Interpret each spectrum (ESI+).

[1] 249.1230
231.1121/100 [C13H15N2O2+ (loss of H2O)]
249.1228/85 [C13H17N2O3+ (precursor)]
Interpretation: The ion is C13H17N2O3+. This scan alone may not settle the call. Retention 148 s.

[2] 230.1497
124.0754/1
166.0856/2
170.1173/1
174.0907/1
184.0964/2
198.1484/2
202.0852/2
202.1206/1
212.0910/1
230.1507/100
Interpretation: Low-mass fragments fit 170.1173 C9H16NO2+, 124.0754 C7H10NO+. Retention 146 s.

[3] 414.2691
70.0648/1
114.0906/2 [C6H12NO+]
132.1013/13 [C6H14NO2+]
176.1273/1 [C8H18NO3+]
220.1536/16 [C10H22NO4+ (loss of C8H18O5)]
264.1795/14 [C12H26NO5+ (loss of C6H14O4)]
332.1130/1
350.1223/1
351.1044/1
352.2313/5 [C16H34NO7+ (loss of C2H6O2)]
354.1176/1
368.1297/1
378.1139/1
378.1522/1
379.1008/1
396.1201/2
396.1684/1
414.2681/100 [C18H40NO9+ (precursor)]
Interpretation: Ion C18H40NO9+, likely [M+H]+ of C18H39NO9; structure open. This scan alone may not settle the call. Retention 149 s.
Ranked candidates for C18H39NO9 [M+H]+: OCCOCCOCCNCCOCCOCCOCCOCCOCCO 14%; OCCOCCOCCN(CCOCCOCCO)CCOCCOCCO 8%; something else 78%

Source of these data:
Source given for the study: environmental samples
Instrument: LTQ Orbitrap Elite
Material: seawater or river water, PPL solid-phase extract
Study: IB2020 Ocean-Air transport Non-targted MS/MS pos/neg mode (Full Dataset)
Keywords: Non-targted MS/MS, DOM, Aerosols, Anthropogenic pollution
